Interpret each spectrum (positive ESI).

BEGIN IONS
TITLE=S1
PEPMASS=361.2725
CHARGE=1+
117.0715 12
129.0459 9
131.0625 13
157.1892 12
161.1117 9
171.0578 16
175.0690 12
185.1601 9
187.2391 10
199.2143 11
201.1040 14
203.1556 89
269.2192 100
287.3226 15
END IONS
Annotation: The ion is C23H37O3+. This scan alone may not settle the call. Some main peaks are unassigned, so the spectrum may be mixed. Eluted at 15.7 min.

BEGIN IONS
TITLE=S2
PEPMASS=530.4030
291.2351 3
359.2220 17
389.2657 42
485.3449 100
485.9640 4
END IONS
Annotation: Ion formula probably C29H56NO7+. This scan alone may not settle the call. Eluted at 16.2 min.
Peak formulas, by exact mass: 485.3449 = C27H49O7+ (C2H7N lost)

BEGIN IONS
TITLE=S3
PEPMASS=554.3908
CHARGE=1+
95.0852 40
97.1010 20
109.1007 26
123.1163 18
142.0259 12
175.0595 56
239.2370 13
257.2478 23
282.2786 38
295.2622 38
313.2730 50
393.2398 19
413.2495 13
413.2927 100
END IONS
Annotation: Fragments with one fitting formula: 123.1163 C9H15+, 109.1007 C8H13+, 97.1010 C7H13+, 95.0852 C7H11+. No formula scored well. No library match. Eluted at 17.0 min.

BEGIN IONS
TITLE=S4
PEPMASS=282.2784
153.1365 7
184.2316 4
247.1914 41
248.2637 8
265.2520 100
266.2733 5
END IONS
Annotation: Ion formula probably C18H36NO+. Eluted at 16.0 min.
Peak formulas, by exact mass: 265.2520 = C18H33O+ (NH3 lost)

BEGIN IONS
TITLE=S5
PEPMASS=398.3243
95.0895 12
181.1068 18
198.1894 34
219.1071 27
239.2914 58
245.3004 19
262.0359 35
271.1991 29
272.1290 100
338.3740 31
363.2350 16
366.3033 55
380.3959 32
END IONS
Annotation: Ion formula probably C23H44NO4+. This scan alone may not settle the call. Eluted at 17.2 min.

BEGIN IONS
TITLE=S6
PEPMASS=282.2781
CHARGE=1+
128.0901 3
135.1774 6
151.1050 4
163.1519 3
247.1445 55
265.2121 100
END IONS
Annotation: The ion is C18H36NO+. This scan alone may not settle the call. Some main peaks are unassigned, so the spectrum may be mixed. Eluted at 17.1 min.

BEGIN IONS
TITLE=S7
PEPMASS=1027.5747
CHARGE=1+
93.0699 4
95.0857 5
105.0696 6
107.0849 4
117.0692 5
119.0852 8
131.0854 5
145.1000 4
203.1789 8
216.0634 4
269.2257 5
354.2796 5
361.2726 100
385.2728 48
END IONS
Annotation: Fragments with one fitting formula: 131.0854 C10H11+, 119.0852 C9H11+, 105.0696 C8H9+, 95.0857 C7H11+. No formula scored well. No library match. Eluted at 15.7 min.

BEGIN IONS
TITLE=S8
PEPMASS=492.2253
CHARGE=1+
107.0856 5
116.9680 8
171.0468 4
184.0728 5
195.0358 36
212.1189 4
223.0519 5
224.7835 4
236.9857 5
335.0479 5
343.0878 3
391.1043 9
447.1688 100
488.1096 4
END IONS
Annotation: Losses from the precursor: C2H7N to 447.1688. Fragments with one fitting formula: 107.0856 C8H11+. No formula scored well. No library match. Eluted at 16.3 min.

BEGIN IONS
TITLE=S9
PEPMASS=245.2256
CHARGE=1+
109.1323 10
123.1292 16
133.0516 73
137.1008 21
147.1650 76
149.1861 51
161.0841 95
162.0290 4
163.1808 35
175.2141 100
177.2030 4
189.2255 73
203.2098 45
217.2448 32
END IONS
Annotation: The ion is C18H29+. This scan alone may not settle the call. Some main peaks are unassigned, so the spectrum may be mixed. Eluted at 15.8 min.

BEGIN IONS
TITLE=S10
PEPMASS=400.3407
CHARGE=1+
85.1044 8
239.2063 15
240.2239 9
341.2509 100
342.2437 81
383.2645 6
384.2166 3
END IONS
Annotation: Ion formula probably C23H46NO4+. Eluted at 17.1 min.

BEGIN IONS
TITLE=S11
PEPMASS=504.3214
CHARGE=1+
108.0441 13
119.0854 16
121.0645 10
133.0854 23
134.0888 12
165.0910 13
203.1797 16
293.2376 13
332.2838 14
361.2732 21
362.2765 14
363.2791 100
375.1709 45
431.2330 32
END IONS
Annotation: Ion formula probably C29H47NO4P+. This scan alone may not settle the call. Eluted at 16.4 min.
Peak formulas, by exact mass: 119.0854 = C9H11+; 121.0645 = C8H9O+; 203.1797 = C15H23+; 375.1709 = C21H28O4P+; 431.2330 = C25H36O4P+ (C4H11N lost)
Possible structures for C29H43O4P [M+NH4]+ (probability): CC(C)(C)c1cc2c(c(C(C)(C)C)c1)OP(=O)(O)Oc1c(cc(C(C)(C)C)cc1C(C)(C)C)C2 (0.34); not listed (0.66)

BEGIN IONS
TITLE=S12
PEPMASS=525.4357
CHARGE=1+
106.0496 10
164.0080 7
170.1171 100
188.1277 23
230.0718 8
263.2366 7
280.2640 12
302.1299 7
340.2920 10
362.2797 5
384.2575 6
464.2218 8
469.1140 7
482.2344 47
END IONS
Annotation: Fragments with one fitting formula: 170.1171 C9H16NO2+, 106.0496 C3H8NO3+. No formula scored well. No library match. Eluted at 16.7 min.

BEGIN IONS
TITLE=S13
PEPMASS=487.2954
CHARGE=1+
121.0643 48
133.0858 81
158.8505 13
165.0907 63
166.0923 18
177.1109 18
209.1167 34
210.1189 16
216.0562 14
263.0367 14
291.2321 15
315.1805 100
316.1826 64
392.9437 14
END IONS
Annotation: Ion formula probably C29H44O4P+. This scan alone may not settle the call. Eluted at 16.5 min.

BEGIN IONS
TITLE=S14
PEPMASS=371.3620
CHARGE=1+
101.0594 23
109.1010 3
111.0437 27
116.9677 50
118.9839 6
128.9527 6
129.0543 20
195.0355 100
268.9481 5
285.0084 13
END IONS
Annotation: Fragments with one fitting formula: 129.0543 C6H9O3+, 111.0437 C6H7O2+, 101.0594 C5H9O2+. No formula scored well. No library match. Eluted at 15.9 min.

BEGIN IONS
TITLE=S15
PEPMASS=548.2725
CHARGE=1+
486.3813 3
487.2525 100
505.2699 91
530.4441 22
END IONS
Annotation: The ion is C27H44NNaO7P+. This scan alone may not settle the call. Eluted at 15.6 min.

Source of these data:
Organism: Mus musculus
Instrument: LTQ Orbitrap Velos
Treatment: West Nile virus E218A mutant
Material: brain cortex
Time: 4 days
Method: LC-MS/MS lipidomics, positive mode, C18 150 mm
Extract: MPLEx chloroform/methanol, lipid phase
Strain: C57BL/6J
Project: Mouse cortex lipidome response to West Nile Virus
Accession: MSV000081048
